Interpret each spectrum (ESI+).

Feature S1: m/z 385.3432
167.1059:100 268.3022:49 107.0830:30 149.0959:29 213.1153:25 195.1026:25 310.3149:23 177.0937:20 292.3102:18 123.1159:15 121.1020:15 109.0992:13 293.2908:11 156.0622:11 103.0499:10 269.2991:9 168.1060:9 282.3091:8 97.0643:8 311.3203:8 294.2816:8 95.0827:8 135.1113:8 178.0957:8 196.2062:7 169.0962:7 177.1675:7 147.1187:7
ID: Best ion formula, uncertain: C22H45N2O3+. This scan alone may not settle the call. Observed at 6.6 min.

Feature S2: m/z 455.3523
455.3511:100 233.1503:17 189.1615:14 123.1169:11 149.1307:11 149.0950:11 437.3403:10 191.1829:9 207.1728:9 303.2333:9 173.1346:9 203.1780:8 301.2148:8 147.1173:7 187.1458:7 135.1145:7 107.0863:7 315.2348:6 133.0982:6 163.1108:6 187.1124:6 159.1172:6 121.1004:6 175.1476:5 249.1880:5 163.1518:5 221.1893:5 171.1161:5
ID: Ion C30H47O3+, likely [M+H]+ of C30H46O3; structure open. Observed at 6.6 min.

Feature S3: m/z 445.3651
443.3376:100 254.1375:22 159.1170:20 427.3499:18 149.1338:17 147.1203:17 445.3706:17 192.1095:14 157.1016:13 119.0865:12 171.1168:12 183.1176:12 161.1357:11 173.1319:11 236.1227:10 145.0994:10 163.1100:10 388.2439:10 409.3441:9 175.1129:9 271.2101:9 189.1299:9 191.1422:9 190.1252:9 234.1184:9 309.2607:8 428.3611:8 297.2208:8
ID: Best ion formula, uncertain: C29H49O3+. This scan alone may not settle the call. Much of the strong signal is not assigned to this ion. Observed at 6.6 min.

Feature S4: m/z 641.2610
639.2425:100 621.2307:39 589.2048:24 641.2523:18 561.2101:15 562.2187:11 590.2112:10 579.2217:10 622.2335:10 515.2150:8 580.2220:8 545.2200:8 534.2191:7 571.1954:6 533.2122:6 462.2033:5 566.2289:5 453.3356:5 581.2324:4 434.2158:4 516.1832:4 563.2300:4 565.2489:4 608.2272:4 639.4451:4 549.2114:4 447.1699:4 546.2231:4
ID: Best ion formula, uncertain: C35H37N4O8+. Observed at 6.6 min.

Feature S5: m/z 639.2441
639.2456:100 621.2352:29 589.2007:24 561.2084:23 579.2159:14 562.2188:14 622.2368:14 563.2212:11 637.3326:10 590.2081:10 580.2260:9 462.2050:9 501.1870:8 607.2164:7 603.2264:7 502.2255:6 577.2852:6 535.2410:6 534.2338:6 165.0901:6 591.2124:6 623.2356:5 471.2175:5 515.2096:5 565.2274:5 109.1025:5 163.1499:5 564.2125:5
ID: Composition C35H35N4O8+; not identified further. Observed at 6.7 min.

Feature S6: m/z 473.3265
189.0909:100[C12H13O2+] 137.1325:59[C10H17+] 109.1015:54[C8H13+] 345.2068:53[C21H29O4+] 203.1055:51[C13H15O2+] 205.1952:43[C15H25+] 111.1158:40[C8H15+] 135.1172:33[C10H15+] 455.3105:33 161.0959:30[C11H13O+] 123.1169:24[C9H15+] 121.1000:23 95.0871:23 203.1409:23 149.1310:22 175.1116:21[C12H15O+] 190.0972:20 409.3087:19[C28H41O2+] 189.1584:18 427.3216:18[C28H43O3+] 201.1600:17 177.1664:17 199.1502:16 161.1322:15[C12H17+] 221.1141:15 299.2017:15[C20H27O2+] 271.1690:15[C18H23O2+] 107.0851:14[C8H11+]
ID: Best ion formula, uncertain: C29H45O5+. (p = 0.65). Observed at 6.7 min.

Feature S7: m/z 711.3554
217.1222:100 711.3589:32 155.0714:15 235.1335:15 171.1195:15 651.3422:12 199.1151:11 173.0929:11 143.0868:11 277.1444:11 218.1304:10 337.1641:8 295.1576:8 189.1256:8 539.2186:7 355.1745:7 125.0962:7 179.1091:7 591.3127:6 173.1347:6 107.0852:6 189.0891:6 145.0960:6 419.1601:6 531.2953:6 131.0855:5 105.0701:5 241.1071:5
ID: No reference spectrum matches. Formula: undetermined. By mass alone: 131.0855 C10H11+, 125.0962 C8H13O+, 107.0852 C8H11+, 105.0701 C8H9+. Observed at 6.7 min.

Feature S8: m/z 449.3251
385.3088:100[C26H41O2+] 245.1540:61[C16H21O2+] 235.1687:61[C15H23O2+] 199.1471:44[C15H19+] 147.1156:37 386.3170:33[C26H42O2+•] 135.1142:29 203.1068:27[C13H15O2+] 375.3187:27 275.2708:26 221.1535:26[C14H21O2+] 107.0881:26 207.1387:23[C13H19O2+] 163.1162:21 357.3165:20[C25H41O+] 325.2890:20[C24H37+] 175.1112:19[C12H15O+] 185.1308:19 213.1635:18[C16H21+] 179.1048:18 171.1192:18 193.1187:18 403.3213:17[C26H43O3+] 149.0974:17 149.1346:16 145.1000:16 231.1370:16[C15H19O2+] 315.3008:15
ID: Best ion formula, uncertain: C27H45O5+. (p = 0.82). Observed at 6.8 min.

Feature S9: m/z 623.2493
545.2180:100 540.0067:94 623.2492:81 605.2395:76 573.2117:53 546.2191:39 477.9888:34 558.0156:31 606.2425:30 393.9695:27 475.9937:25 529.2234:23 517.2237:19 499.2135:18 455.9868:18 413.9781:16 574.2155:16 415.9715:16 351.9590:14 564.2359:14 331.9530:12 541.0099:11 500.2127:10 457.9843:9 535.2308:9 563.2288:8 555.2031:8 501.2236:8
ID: Ion C35H35N4O7+, likely [M+H]+ of C35H34N4O7; structure open. Observed at 6.8 min.

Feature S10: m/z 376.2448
376.2446:100[C20H35NNaO4+ (precursor)] 264.1213:27[C12H19NNaO4+] 316.2241:15[C18H31NNaO2+] 204.1004:13[C10H15NNaO2+] 136.1115:13[C9H14N+] 164.1085:5 200.1276:4[C10H18NO3+] 265.1223:4 155.1067:3[C9H15O2+] 143.0875:3 182.1186:3 317.2213:2 157.0980:2 199.1099:2[C12H16NaO+] 217.1276:2 165.1201:2 245.1201:2 121.1011:1[C9H13+] 319.1186:1 119.0891:1 149.9439:1 292.2392:1 159.0673:1 137.1083:1 374.1932:1 222.1353:1 266.1306:1 134.0978:1
ID: Best ion formula, uncertain: C20H35NNaO4+. (p = 0.80). Observed at 6.8 min.

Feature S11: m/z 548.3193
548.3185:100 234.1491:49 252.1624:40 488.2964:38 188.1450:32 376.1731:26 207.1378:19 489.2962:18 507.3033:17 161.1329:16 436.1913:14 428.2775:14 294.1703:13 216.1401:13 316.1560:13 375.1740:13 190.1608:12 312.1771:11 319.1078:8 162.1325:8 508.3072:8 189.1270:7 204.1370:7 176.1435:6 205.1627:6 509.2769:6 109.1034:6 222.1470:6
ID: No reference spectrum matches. Formula: undetermined. By mass alone: 161.1329 C12H17+. Observed at 6.9 min.

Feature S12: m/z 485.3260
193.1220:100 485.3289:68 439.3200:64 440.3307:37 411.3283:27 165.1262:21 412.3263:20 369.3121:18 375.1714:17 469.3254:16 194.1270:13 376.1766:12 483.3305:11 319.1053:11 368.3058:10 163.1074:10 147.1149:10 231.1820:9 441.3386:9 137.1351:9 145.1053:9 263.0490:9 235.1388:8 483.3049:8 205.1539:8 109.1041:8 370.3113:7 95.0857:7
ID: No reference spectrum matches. Formula: undetermined. Mass differences fit CH2O2 to 439.3200. By mass alone: 163.1074 C6H15N2O3+, 95.0857 C7H11+. Observed at 6.9 min.

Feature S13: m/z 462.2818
462.2812:100[C24H41NNaO6+ (precursor)] 402.2628:36 226.1454:32 290.1386:28 190.1222:24[C12H16NO+] 342.2401:23[C20H33NNaO2+] 162.1268:21[C11H16N+] 350.1606:19 403.2628:14 163.1120:13[C11H15O+] 208.1313:12[C10H19NNaO2+] 181.1193:11[C9H18NaO2+] 231.1323:11 209.1176:10[C12H17O3+] 121.1019:8[C9H13+] 180.1348:8[C9H19NNaO+] 135.1196:7 191.1261:7 230.1155:7[C12H17NNaO2+] 177.1618:7 207.0649:6[C11H11O4+] 351.1592:6 425.3407:5 133.0971:5 159.1191:5 205.1999:4 121.0656:4[C8H9O+] 137.0638:4
ID: Ion C24H41NNaO6+, likely [M+Na]+ of C24H41NO6; structure open. (p = 0.78). Observed at 6.9 min.

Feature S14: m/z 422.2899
250.1439:100[C14H20NO3+] 422.2879:44[C24H40NO5+ (precursor)] 251.1465:24 208.1300:23 191.1012:13 147.1144:11 145.1003:9[C11H13+] 181.1283:7 163.1068:7 229.1982:7 155.0673:7 107.0846:7[C8H11+] 231.2117:7[C17H27+] 167.1035:6 153.0551:6[C8H9O3+] 161.0747:6 209.1384:6[C9H21O5+] 209.1132:6 275.2069:6 232.1271:5 380.2816:5 201.1688:5 130.0913:5 146.1069:5 239.1505:5 105.0696:5[C8H9+] 249.1541:5 95.0854:5[C7H11+]
ID: Best ion formula, uncertain: C24H40NO5+. (p = 0.74). Observed at 6.9 min.

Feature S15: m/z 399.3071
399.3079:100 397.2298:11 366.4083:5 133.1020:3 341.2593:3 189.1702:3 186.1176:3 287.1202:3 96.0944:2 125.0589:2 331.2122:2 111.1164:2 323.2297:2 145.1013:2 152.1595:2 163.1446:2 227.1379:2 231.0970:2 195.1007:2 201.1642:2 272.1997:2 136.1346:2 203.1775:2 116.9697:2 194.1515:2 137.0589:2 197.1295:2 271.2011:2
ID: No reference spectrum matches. Formula: undetermined. By mass alone: 145.1013 C11H13+, 111.1164 C8H15+. Observed at 7.0 min.

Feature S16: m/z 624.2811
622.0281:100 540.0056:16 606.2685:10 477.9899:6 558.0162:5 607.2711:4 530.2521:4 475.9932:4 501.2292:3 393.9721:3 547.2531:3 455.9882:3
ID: Best ion formula, uncertain: C35H38N5O6+. This ion alone may not settle the call. Much of the strong signal is not assigned to this ion. Observed at 7.0 min.

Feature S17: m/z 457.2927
457.2928:100[C28H41O5+ (precursor)] 135.0436:69[C8H7O2+] 135.1161:54[C10H15+] 133.1015:37[C10H13+] 161.1315:31[C12H17+] 109.1031:29 121.1025:28 149.1344:27 147.1160:27[C11H15+] 159.1159:24[C12H15+] 119.0848:23[C9H11+] 145.1014:23[C11H13+] 105.0685:22 173.1319:20[C13H17+] 203.1816:20 153.0548:20[C8H9O3+] 109.0636:20 189.1257:18 185.1337:18 189.1618:18 175.1492:17 95.0848:17[C7H11+] 107.0861:17[C8H11+] 177.1635:15[C13H21+] 173.0937:15 171.1131:13 215.1377:13 97.1014:12[C7H13+]
ID: Composition C28H41O5+; not identified further. This scan alone may not settle the call. (p = 0.94). Observed at 7.1 min.
Possible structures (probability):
  Ambruticin, CCC1OC(C(C)=CC(C)C=CC2C(C)C2C=CC2OC(CC(=O)O)CC(O)C2O)CC=C1C as [M+H-H2O]+ 0.06
  Tolypodiol, COC(=O)c1ccc2c(c1)CC1C(C)(CCC3C1(C)CC(O)C1C(C)(C)CCC(O)C13C)O2 as [M+H]+ 0.04
  COC=C(C#CC(=O)OC)C1CCC2C3CCC4CC(OC(C)=O)CCC4(C)C3CCC12C as [M+H]+ 0.03
  not listed 0.87

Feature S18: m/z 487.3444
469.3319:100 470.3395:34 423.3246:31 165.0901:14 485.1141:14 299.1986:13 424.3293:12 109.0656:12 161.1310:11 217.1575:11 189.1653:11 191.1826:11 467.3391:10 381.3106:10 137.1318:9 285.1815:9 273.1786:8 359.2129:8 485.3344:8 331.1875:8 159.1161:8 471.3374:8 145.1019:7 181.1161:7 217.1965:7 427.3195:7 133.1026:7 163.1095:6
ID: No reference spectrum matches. Formula: undetermined. Mass differences fit HF to 467.3391. By mass alone: 159.1161 C12H15+, 137.1318 C10H17+. Observed at 7.1 min.

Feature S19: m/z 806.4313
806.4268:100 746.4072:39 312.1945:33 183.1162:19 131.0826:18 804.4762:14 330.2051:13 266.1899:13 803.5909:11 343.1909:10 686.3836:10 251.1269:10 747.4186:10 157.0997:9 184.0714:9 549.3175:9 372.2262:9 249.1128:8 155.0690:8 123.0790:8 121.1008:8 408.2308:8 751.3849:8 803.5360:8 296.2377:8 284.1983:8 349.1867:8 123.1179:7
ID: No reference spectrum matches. Formula: undetermined. By mass alone: 121.1008 C9H13+. Observed at 7.1 min.

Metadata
Sample origin: Atta texana
Instrument: maXis
Sample metadata: method: C18 reversed phase LC, maXis Q-TOF, ESI positive; material: fungus garden; setting: fungus garden layer D; extract: dichloromethane-methanol (2:1)
Dataset: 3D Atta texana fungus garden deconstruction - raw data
Keywords: Atta texana, Fungus-growing Atta texana
Accession: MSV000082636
